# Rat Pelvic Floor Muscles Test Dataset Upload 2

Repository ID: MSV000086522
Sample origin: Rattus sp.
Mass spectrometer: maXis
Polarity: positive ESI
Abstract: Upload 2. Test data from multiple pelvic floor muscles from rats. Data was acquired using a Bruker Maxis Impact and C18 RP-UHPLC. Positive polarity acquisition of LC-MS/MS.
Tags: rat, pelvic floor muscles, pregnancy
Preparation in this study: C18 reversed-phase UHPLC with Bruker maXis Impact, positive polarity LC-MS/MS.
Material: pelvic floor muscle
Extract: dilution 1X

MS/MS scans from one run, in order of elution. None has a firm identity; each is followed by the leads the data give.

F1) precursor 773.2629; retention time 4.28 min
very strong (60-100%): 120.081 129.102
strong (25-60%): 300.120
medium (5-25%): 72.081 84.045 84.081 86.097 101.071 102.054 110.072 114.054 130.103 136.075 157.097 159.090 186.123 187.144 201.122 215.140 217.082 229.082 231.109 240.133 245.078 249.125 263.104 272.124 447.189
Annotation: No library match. Formula: undetermined. Small ions: 114.054 C5H8NO2+, 102.054 C4H8NO2+, 101.071 C4H9N2O+.

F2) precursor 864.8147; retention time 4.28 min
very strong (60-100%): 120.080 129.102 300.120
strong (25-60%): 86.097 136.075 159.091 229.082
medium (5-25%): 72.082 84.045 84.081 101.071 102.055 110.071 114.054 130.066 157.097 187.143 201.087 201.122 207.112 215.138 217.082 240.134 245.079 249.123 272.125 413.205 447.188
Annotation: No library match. Formula: undetermined. Small ions: 157.097 C7H13N2O2+, 114.054 C5H8NO2+, 102.055 C4H8NO2+.

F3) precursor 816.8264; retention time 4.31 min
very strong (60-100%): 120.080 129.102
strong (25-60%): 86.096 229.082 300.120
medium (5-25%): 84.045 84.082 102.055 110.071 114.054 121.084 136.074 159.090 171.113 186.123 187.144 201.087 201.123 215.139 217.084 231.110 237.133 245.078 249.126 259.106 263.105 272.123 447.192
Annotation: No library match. Formula: undetermined. Small ions: 114.054 C5H8NO2+, 102.055 C4H8NO2+, 86.096 C5H12N+.

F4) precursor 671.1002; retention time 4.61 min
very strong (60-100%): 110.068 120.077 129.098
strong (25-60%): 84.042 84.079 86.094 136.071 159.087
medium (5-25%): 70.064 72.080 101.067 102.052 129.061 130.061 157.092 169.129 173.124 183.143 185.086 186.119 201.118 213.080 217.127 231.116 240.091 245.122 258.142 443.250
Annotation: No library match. Formula: undetermined. Small ions: 72.080 C4H10N+, 70.064 C4H8N+.

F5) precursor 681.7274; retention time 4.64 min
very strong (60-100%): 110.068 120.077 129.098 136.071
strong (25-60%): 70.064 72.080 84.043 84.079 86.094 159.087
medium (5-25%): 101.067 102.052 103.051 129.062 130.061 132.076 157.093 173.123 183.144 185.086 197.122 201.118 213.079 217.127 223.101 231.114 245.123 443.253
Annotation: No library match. Formula: undetermined. Small ions: 72.080 C4H10N+, 70.064 C4H8N+.

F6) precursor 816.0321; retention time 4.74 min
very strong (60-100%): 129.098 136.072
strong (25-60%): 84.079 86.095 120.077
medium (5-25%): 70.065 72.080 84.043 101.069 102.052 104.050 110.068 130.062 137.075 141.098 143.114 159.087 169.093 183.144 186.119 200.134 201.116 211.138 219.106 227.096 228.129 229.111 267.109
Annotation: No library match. Formula: undetermined. Small ions: 72.080 C4H10N+, 70.065 C4H8N+.

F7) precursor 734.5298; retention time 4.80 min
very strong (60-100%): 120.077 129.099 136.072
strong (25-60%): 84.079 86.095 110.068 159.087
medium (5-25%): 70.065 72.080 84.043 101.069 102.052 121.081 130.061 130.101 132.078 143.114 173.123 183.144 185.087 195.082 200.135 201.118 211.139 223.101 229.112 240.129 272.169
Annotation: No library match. Formula: undetermined. Small ions: 72.080 C4H10N+, 70.065 C4H8N+.

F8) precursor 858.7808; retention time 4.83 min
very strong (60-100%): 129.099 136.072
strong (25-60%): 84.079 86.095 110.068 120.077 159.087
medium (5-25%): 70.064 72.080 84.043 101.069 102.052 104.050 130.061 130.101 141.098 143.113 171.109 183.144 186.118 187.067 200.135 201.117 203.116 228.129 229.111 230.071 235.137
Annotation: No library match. Formula: undetermined. Small ions: 84.043 C4H6NO+, 72.080 C4H10N+, 70.064 C4H8N+.

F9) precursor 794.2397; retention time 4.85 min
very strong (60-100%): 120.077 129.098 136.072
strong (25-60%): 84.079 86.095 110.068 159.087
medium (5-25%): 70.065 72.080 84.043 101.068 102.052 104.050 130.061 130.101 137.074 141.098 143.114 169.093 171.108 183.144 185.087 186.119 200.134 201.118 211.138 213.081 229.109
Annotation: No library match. Formula: undetermined. Small ions: 72.080 C4H10N+, 70.065 C4H8N+.

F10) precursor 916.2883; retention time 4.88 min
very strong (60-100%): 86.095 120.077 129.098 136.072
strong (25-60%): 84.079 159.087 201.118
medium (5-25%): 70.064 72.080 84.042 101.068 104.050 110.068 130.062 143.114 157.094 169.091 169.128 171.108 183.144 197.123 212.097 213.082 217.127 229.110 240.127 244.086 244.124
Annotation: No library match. Formula: undetermined. Small ions: 72.080 C4H10N+, 70.064 C4H8N+.

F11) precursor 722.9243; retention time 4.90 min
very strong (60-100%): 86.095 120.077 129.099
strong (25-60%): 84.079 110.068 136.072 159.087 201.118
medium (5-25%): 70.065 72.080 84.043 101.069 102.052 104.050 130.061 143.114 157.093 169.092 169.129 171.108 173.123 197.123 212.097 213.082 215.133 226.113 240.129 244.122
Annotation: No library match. Formula: undetermined. Small ions: 72.080 C4H10N+, 70.065 C4H8N+.

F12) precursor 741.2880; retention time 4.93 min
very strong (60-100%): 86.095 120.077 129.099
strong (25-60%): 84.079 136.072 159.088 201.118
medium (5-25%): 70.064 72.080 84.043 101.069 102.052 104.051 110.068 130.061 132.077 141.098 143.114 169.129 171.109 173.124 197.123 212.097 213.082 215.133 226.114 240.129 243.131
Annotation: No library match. Formula: undetermined. Small ions: 72.080 C4H10N+, 70.064 C4H8N+.

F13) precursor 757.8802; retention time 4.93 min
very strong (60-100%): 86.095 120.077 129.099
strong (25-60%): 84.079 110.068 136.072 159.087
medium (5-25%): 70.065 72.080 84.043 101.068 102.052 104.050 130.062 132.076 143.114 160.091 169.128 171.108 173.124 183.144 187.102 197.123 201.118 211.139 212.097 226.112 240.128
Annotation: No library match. Formula: undetermined. Small ions: 72.080 C4H10N+, 70.065 C4H8N+.

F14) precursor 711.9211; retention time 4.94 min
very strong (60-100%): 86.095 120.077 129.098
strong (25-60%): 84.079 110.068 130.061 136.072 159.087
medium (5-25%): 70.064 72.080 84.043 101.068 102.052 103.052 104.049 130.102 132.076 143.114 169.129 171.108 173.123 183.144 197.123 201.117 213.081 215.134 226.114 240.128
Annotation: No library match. Formula: undetermined. Small ions: 104.049 C7H6N+, 72.080 C4H10N+, 70.064 C4H8N+.

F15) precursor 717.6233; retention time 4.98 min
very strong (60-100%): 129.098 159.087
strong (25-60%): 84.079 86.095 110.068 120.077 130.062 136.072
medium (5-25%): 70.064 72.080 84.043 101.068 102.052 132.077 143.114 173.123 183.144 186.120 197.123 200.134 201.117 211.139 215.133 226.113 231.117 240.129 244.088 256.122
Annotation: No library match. Formula: undetermined. Small ions: 72.080 C4H10N+, 70.064 C4H8N+.

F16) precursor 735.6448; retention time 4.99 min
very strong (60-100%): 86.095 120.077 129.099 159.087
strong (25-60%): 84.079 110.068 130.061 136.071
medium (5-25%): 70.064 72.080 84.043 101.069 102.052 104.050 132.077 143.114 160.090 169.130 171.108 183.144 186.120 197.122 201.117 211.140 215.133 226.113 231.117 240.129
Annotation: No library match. Formula: undetermined. Small ions: 72.080 C4H10N+, 70.064 C4H8N+.

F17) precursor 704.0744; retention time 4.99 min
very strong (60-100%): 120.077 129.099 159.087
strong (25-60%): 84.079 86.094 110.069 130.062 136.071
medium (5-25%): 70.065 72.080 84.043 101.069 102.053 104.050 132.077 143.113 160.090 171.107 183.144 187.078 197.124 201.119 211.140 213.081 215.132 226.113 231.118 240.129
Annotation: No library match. Formula: undetermined. Small ions: 72.080 C4H10N+, 70.065 C4H8N+.

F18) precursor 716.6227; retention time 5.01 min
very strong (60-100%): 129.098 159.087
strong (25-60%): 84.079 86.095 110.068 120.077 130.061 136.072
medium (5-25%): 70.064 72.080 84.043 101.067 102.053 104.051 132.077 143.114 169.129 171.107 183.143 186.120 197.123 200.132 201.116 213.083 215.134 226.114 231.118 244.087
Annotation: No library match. Formula: undetermined. Small ions: 72.080 C4H10N+, 70.064 C4H8N+.

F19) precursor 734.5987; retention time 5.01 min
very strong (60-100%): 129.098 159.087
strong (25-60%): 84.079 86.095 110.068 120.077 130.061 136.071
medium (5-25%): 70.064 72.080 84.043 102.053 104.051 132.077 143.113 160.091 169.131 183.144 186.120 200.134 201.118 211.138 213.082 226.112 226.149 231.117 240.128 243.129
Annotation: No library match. Formula: undetermined. Small ions: 84.043 C4H6NO+, 72.080 C4H10N+, 70.064 C4H8N+.
